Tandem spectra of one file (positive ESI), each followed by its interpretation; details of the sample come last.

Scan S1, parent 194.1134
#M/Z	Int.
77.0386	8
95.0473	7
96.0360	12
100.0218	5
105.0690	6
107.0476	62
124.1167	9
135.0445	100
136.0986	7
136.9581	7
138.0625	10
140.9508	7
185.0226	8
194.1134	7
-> Formula: undetermined. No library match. Retention time: 337 s.

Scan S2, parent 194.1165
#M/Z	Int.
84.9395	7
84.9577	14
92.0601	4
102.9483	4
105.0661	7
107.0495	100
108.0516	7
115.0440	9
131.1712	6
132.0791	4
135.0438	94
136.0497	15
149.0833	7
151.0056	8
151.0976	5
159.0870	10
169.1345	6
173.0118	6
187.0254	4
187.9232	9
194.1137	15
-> Composition C11H16NO2+; not identified further. A better scan would help confirm this. Retention time: 297 s.

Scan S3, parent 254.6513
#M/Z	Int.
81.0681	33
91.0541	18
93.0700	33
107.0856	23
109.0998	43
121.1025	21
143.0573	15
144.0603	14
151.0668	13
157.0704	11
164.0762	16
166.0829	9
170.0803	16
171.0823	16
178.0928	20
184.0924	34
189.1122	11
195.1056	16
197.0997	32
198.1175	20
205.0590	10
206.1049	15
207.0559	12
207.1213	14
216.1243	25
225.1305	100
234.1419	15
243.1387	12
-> Formula: undetermined. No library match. Retention time: 354 s.

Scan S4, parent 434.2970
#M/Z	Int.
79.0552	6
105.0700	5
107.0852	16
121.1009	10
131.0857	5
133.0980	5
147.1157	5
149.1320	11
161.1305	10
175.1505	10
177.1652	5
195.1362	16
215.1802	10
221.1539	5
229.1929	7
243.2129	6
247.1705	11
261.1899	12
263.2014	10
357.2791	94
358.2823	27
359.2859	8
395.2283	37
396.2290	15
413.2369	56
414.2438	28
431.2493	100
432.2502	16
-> By mass alone: 149.1320 C11H17+, 121.1009 C9H13+, 107.0852 C8H11+. Formula: undetermined. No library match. Retention time: 354 s.

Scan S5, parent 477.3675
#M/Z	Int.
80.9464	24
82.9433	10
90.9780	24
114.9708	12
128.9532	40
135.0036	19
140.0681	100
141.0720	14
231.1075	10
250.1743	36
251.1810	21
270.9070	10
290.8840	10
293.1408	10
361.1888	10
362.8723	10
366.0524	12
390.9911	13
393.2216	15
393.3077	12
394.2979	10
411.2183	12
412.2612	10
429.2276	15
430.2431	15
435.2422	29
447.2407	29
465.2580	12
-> Formula: undetermined. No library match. Retention time: 341 s.

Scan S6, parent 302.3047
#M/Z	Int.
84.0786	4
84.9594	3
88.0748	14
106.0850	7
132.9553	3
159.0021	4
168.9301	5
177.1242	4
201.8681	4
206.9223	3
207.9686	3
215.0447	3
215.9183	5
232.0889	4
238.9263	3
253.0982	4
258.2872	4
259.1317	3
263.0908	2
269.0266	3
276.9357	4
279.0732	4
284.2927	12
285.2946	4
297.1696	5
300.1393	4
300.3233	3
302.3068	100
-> Mass differences fit H2O to 284.2927. By mass alone: 106.0850 C4H12NO2+, 88.0748 C4H10NO+. Candidate ion formulas, none certain: C18H40NO2+ (23% of fragment height). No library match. Retention time: 302 s.

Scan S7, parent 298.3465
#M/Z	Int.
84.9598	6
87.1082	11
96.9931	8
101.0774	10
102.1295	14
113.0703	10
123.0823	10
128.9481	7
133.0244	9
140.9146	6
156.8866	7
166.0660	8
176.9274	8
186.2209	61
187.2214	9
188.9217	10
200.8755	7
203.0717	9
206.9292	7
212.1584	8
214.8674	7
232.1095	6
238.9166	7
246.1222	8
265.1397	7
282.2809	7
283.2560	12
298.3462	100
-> Composition C20H44N+; not identified further. Retention time: 346 s.

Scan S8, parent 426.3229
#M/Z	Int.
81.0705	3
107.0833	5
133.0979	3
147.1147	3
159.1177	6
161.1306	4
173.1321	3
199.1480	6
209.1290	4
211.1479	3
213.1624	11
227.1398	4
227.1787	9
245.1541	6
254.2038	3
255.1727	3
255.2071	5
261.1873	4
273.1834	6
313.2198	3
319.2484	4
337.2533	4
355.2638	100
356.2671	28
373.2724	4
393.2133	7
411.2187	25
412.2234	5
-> [M+NH4]+ of C24H40O5; a weak lead is cholic acid, CC(CCC(=O)O)C1CCC2C3C(O)CC4CC(O)CCC4(C)C3CC(O)C12C or something close to it. This ion alone may not settle the call. Retention time: 294 s.

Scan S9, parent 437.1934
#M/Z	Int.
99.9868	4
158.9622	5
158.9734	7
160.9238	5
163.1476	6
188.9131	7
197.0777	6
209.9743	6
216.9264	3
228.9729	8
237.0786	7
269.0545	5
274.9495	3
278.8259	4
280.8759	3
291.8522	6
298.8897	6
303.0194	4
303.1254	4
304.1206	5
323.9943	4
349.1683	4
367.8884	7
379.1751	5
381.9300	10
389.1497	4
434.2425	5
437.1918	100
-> Best ion formula, uncertain: C24H30NaO6+. A better scan would help confirm this. Retention time: 325 s.

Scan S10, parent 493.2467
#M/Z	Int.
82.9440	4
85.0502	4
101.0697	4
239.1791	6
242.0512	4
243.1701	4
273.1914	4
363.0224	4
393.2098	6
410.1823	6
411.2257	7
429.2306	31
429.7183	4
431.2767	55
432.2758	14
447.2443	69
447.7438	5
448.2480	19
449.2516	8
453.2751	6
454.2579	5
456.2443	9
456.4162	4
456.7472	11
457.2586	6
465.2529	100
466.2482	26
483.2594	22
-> Mass differences fit CH2O2 + H2O to 429.2306. Best ion formula, uncertain: C27H33N4O5+. A better scan would help confirm this. Retention time: 295 s.

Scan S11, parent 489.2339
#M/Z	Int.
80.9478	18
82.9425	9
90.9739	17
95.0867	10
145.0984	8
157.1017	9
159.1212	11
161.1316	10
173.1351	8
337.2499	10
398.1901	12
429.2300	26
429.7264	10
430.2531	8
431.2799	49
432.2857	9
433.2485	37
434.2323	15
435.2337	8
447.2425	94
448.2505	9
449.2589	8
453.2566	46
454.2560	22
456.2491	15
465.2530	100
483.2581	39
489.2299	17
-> Mass differences fit HCl to 453.2566. By mass alone: 161.1316 C12H17+. Formula: undetermined. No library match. Retention time: 295 s.

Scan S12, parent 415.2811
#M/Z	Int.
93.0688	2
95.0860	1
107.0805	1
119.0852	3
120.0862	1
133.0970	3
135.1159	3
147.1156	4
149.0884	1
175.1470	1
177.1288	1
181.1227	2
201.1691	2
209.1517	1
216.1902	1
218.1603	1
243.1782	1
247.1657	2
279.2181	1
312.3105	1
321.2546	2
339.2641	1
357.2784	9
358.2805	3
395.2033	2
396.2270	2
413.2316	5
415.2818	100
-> Main product ions: 357.2784 C24H37O2+, 147.1156 C11H15+. Composition C24H40NaO4+; not identified further. May be an in-source fragment. Retention time: 349 s.

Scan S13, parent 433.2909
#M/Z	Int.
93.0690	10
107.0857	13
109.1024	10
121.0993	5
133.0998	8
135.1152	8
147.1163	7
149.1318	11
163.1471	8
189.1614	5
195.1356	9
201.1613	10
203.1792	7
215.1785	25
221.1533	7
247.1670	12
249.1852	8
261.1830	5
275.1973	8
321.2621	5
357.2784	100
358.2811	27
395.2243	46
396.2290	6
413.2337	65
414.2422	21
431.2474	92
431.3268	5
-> Composition C24H42NaO5+; not identified further. This ion alone may not settle the call. Retention time: 356 s.

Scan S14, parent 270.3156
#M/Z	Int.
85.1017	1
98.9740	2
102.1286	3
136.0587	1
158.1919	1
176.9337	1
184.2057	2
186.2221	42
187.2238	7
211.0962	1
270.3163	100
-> Composition C18H40N+; not identified further. Likely class: Organonitrogen compounds. A better scan would help confirm this. Retention time: 321 s.

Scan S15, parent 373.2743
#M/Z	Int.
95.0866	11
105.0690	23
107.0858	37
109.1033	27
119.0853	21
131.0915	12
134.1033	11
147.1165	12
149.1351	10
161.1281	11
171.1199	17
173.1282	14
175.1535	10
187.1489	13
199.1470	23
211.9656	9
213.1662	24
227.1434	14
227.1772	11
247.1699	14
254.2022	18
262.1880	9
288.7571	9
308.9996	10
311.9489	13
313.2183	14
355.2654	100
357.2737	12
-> Composition C24H37O3+; not identified further. Retention time: 334 s.

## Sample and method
MS platform: maXis
Study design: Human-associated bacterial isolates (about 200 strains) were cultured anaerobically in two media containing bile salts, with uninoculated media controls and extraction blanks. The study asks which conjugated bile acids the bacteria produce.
This injection: extract: methanol; run type: medium control; method: polar C18 reverse phase, positive ESI, maXis Q-ToF; strain: Bacteroides salyersiae CL02T12C01; medium: reinforced clostridial medium with bile salts; time: 72 h anaerobic incubation
Data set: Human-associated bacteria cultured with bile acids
